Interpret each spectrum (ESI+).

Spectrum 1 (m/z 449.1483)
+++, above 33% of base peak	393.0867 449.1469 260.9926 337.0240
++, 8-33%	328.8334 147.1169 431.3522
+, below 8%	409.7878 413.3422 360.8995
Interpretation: Mass differences fit C4H8 to 393.0867. By mass alone: 147.1169 C11H15+. Formula candidates: C20H25N4O6S+ (score 0.19, explains 51%). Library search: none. RT 311 s.

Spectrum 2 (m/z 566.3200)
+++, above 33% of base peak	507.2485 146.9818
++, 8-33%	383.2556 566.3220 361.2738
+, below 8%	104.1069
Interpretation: Mass differences fit C3H9N to 507.2485. Fragments: 507.2485 C25H41NaO7P+, 361.2738 C23H37O3+, 146.9818 C2H5NaO4P+. Probably LPC 20:4, C28H50NO7P, as [M+Na]+. Estimated probability 0.85. RT 392 s.

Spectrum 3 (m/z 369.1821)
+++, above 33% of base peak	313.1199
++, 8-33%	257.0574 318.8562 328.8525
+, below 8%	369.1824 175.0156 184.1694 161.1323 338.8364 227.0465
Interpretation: Mass differences fit C4H8 to 313.1199. Tentative composition C21H25N2O4+. This scan alone may not settle the call. RT 292 s.

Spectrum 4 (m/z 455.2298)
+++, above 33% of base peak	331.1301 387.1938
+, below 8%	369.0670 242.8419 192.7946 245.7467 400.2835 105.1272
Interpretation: Tentative composition C25H27N8O+. This scan alone may not settle the call. Estimated probability 0.69. RT 280 s.

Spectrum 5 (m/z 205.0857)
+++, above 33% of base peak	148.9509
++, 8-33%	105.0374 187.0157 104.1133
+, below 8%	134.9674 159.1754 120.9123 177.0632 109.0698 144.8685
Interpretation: Tentative composition C12H13O3+. This scan alone may not settle the call. Some main peaks are unassigned, so the spectrum may be mixed. RT 367 s.

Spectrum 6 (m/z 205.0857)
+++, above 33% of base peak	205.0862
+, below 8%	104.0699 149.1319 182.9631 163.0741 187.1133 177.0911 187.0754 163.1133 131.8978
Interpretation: Mass differences fit H2O to 187.0754, CO to 177.0911. Tentative composition C12H13O3+. This scan alone may not settle the call. RT 285 s.

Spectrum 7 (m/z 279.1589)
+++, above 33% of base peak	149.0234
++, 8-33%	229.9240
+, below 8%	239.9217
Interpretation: C16H23O4+; most likely C16H22O4 as [M+H]+. No structure assigned. Estimated probability 0.92. RT 341 s.
Structure candidates for C16H22O4 [M+H]+, most likely first: Dibutyl phthalate, CCCCOC(=O)c1ccccc1C(=O)OCCCC: 0.30; Diisobutyl phthalate, CC(C)COC(=O)c1ccccc1C(=O)OCC(C)C: 0.08; MEHP, CCCCC(CC)COC(=O)c1ccccc1C(=O)O: 0.05; Octyl hydrogen phthalate, CCCCCCCCOC(=O)c1ccccc1C(=O)O: 0.05; none of these: 0.52

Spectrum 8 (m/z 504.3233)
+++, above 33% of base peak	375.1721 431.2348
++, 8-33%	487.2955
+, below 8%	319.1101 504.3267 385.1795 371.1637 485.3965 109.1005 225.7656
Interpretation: Peaks explained: 431.2348 C25H36O4P+, 375.1721 C21H28O4P+. Tentative composition C29H47NO4P+. Estimated probability 0.59. RT 372 s.
Structure candidates for C29H43O4P [M+NH4]+, most likely first: CC(C)(C)c1cc2c(c(C(C)(C)C)c1)OP(=O)(O)Oc1c(cc(C(C)(C)C)cc1C(C)(C)C)C2: 0.47; none of these: 0.53

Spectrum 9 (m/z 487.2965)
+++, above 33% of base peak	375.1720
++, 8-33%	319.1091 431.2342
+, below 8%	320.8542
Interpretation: Mass differences fit C4H8 to 431.2342. Main product ions: 431.2342 C25H36O4P+, 375.1720 C21H28O4P+, 319.1091 C17H20O4P+. Tentatively CC(C)(C)c1cc2c(c(C(C)(C)C)c1)OP(=O)(O)Oc1c(cc(C(C)(C)C)cc1C(C)(C)C)C2 (C29H43O4P, [M+H]+). Estimated probability 0.52. RT 312 s.
Structure candidates for C29H43O4P [M+H]+, most likely first: CC(C)(C)c1cc2c(c(C(C)(C)C)c1)OP(=O)(O)Oc1c(cc(C(C)(C)C)cc1C(C)(C)C)C2: 0.52; none of these: 0.48

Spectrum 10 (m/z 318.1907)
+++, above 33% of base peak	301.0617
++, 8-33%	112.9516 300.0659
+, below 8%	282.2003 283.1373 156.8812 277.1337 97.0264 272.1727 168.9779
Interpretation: Tentative composition C15H28NO6+. This scan alone may not settle the call. Some main peaks are unassigned, so the spectrum may be mixed. RT 231 s.

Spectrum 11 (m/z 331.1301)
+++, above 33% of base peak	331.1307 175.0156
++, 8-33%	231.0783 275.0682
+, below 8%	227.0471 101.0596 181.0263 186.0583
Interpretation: Mass differences fit C4H8 to 275.0682. Peaks explained: 275.0682 C11H16O6P+, 231.0783 C10H16O4P+, 175.0156 C6H8O4P+. Tentative composition C15H24O6P+. Estimated probability 0.50. RT 278 s.
Structure candidates for C15H23O6P [M+H]+, most likely first: CCCCOP(=O)(OCC1(CO)COC1)Oc1ccccc1 (in silico): 0.15; none of these: 0.85

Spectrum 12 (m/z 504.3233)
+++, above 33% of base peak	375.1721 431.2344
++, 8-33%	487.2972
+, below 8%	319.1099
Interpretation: Mass differences fit NH3 to 487.2972. Assigned ions: 431.2344 C25H36O4P+, 375.1721 C21H28O4P+. Tentative composition C29H47NO4P+. Estimated probability 0.59. RT 310 s.
Structure candidates for C29H43O4P [M+NH4]+, most likely first: CC(C)(C)c1cc2c(c(C(C)(C)C)c1)OP(=O)(O)Oc1c(cc(C(C)(C)C)cc1C(C)(C)C)C2: 0.47; none of these: 0.53

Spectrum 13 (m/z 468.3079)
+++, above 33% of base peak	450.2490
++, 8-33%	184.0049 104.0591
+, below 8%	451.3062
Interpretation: Tentative composition C22H47NO7P+. Some main peaks are unassigned, so the spectrum may be mixed. RT 381 s.

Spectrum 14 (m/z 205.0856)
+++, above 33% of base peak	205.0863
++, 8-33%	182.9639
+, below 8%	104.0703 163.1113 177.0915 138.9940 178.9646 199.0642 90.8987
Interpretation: Mass differences fit CO to 177.0915. Tentative composition C12H13O3+. This scan alone may not settle the call. RT 332 s.

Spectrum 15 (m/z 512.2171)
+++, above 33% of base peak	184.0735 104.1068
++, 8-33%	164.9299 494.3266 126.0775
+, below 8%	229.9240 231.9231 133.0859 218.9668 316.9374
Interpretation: By mass alone: 133.0859 C6H13O3+, 104.1068 C5H14NO+. Possible markers: 104.1068 (choline). Formula: undetermined. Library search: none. RT 273 s.

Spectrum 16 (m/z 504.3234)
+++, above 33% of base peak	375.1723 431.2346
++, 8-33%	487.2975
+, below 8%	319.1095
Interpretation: Mass differences fit NH3 to 487.2975. Main product ions: 487.2975 C29H44O4P+, 431.2346 C25H36O4P+, 375.1723 C21H28O4P+, 319.1095 C17H20O4P+. Tentative composition C29H47NO4P+. Estimated probability 0.59. RT 341 s.
Structure candidates for C29H43O4P [M+NH4]+, most likely first: CC(C)(C)c1cc2c(c(C(C)(C)C)c1)OP(=O)(O)Oc1c(cc(C(C)(C)C)cc1C(C)(C)C)C2: 0.47; none of these: 0.53

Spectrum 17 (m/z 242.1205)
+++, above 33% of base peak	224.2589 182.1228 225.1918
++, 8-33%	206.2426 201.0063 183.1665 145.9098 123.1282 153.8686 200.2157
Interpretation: Tentative composition C12H20NO2S+. This scan alone may not settle the call. Some main peaks are unassigned, so the spectrum may be mixed. RT 337 s.

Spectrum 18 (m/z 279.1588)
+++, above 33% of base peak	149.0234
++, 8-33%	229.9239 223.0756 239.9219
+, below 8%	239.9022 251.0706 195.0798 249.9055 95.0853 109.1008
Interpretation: C16H23O4+; most likely C16H22O4 as [M+H]+. No structure assigned. This scan alone may not settle the call. Estimated probability 0.76. RT 278 s.
Structure candidates for C16H22O4 [M+H]+, most likely first: Dibutyl phthalate, CCCCOC(=O)c1ccccc1C(=O)OCCCC: 0.08; Diisobutyl phthalate, CC(C)COC(=O)c1ccccc1C(=O)OCC(C)C: 0.04; none of these: 0.88

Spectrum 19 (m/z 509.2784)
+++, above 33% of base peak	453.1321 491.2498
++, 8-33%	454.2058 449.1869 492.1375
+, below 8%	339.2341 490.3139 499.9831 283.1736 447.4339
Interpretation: Tentative composition C29H43NaO4P+. This ion alone may not settle the call. Some main peaks are unassigned, so the spectrum may be mixed. RT 335 s.

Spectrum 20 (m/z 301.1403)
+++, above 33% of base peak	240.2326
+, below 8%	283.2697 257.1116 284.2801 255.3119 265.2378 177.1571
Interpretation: Composition C16H22NaO4+; not identified further. This ion alone may not settle the call. Some main peaks are unassigned, so the spectrum may be mixed. RT 379 s.

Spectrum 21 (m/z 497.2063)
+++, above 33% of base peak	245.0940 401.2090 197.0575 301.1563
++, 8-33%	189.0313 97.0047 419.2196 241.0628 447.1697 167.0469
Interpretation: Assigned ions: 401.2090 C20H34O6P+, 301.1563 C15H26O4P+, 245.0940 C11H18O4P+, 197.0575 C6H14O5P+. Tentative composition C21H39O9P2+. Estimated probability 0.51. RT 249 s.

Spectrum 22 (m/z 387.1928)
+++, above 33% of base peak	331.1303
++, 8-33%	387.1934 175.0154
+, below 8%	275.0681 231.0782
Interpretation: Mass differences fit C4H8 to 331.1303. Formula candidates: C19H32O6P+ (score 0.52, explains 100%). Assuming C19H32O6P+: peaks explained: 331.1303 C15H24O6P+, 275.0681 C11H16O6P+, 231.0782 C10H16O4P+, 175.0154 C6H8O4P+. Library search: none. RT 274 s.

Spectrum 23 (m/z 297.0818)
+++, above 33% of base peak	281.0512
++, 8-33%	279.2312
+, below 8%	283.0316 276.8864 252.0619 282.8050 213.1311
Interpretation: Tentatively Fluzinamide, CNC(=O)N1CC(Oc2cccc(C(F)(F)F)c2)C1 (C12H13F3N2O2, [M+Na]+). Estimated probability 0.62. RT 393 s.
Structure candidates for C12H13F3N2O2 [M+Na]+, most likely first: Fluzinamide, CNC(=O)N1CC(Oc2cccc(C(F)(F)F)c2)C1: 0.62; none of these: 0.38

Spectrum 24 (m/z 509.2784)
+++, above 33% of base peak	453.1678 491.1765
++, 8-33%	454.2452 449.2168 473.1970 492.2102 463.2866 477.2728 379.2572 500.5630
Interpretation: Tentative composition C29H43NaO4P+. This ion alone may not settle the call. Some main peaks are unassigned, so the spectrum may be mixed. RT 368 s.

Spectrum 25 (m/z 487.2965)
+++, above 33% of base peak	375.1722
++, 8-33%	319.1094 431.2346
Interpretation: Mass differences fit C4H8 to 431.2346. Fragment formulas: 431.2346 C25H36O4P+, 375.1722 C21H28O4P+, 319.1094 C17H20O4P+. Tentatively CC(C)(C)c1cc2c(c(C(C)(C)C)c1)OP(=O)(O)Oc1c(cc(C(C)(C)C)cc1C(C)(C)C)C2 (C29H43O4P, [M+H]+). Class: Organic phosphoric acids and derivatives. Estimated probability 0.53. RT 362 s.
Structure candidates for C29H43O4P [M+H]+, most likely first: CC(C)(C)c1cc2c(c(C(C)(C)C)c1)OP(=O)(O)Oc1c(cc(C(C)(C)C)cc1C(C)(C)C)C2: 0.53; CC(C)(C)c1ccc2c(C(C)(C)C)c1Cc1c(C(C)(C)C)ccc(c1C(C)(C)C)OP(=O)(O)O2: 0.04; COP1(=O)Oc2c(cc(C(C)(C)C)cc2C(C)(C)C)-c2cc(C(C)(C)C)cc(C(C)(C)C)c2O1: 0.04; CC(C)(C)c1cc2c(c(C(C)(C)C)c1)Cc1c(cc(C(C)(C)C)cc1C(C)(C)C)OP(=O)(O)O2: 0.04; none of these: 0.35

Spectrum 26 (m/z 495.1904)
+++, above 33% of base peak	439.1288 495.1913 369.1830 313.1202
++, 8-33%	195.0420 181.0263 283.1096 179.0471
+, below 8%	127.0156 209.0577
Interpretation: Mass differences fit C4H8 to 439.1288. Formula candidates: C21H37O9P2+ (score 0.82, explains 100%). If right, neutral C21H36O9P2, [M+H]+. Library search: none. RT 258 s.

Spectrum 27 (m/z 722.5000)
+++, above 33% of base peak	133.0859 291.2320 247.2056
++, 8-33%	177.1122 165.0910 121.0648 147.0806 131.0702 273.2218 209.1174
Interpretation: Fragment formulas: 291.2320 C19H31O2+, 247.2056 C17H27O+, 177.1122 C8H17O4+, 133.0859 C6H13O3+. [M+NH4]+ of C37H68O12; a weak lead is CCCCCCCCCc1ccc(OCCOCCOCCOCCOCCOCCOCCOCCOCCOCCOCCO)cc1 or something close to it. Class: Phenol ethers. Estimated probability 0.53. RT 382 s.
Structure candidates for C37H68O12 [M+NH4]+, most likely first: CCCCCCCCCc1ccc(OCCOCCOCCOCCOCCOCCOCCOCCOCCOCCOCCO)cc1: 0.39; CCCCCCC(C)(C)c1ccc(OCCOCCOCCOCCOCCOCCOCCOCCOCCOCCOCCO)cc1: 0.05; CCC(C)CCC(CC)c1ccc(OCCOCCOCCOCCOCCOCCOCCOCCOCCOCCOCCO)cc1: 0.05; CCCCCC(C)(CC)c1ccc(OCCOCCOCCOCCOCCOCCOCCOCCOCCOCCOCCO)cc1: 0.04; none of these: 0.47

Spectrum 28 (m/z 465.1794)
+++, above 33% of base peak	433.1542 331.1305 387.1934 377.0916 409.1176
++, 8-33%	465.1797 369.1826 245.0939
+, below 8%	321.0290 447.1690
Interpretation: Mass differences fit CH4O to 433.1542, C4H8 to 409.1176. Formula candidates: C20H35O8P2+ (score 0.66, explains 100%). If right, neutral C20H34O8P2, [M+H]+. Assuming C20H35O8P2+: fragments: 433.1542 C19H31O7P2+, 409.1176 C16H27O8P2+, 377.0916 C15H23O7P2+, 369.1826 C19H30O5P+, 321.0290 C11H15O7P2+, 245.0939 C11H18O4P+. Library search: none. RT 233 s.

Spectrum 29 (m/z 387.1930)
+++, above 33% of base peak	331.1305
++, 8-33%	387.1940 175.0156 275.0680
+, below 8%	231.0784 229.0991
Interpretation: Mass differences fit C4H8 to 331.1305. Formula candidates: C19H32O6P+ (score 0.20, explains 95%). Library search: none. RT 302 s.

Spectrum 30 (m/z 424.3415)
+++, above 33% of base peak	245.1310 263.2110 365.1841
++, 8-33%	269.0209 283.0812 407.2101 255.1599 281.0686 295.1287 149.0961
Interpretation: Fragment formulas: 255.1599 C14H23O4+, 149.0961 C10H13O+. Tentative composition C25H46NO4+. Some main peaks are unassigned, so the spectrum may be mixed. RT 397 s.

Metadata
Mass spectrometer: LTQ Velos ETD
Method: LC-MS/MS lipidomics, positive mode
Run type: pooled QC
Dataset: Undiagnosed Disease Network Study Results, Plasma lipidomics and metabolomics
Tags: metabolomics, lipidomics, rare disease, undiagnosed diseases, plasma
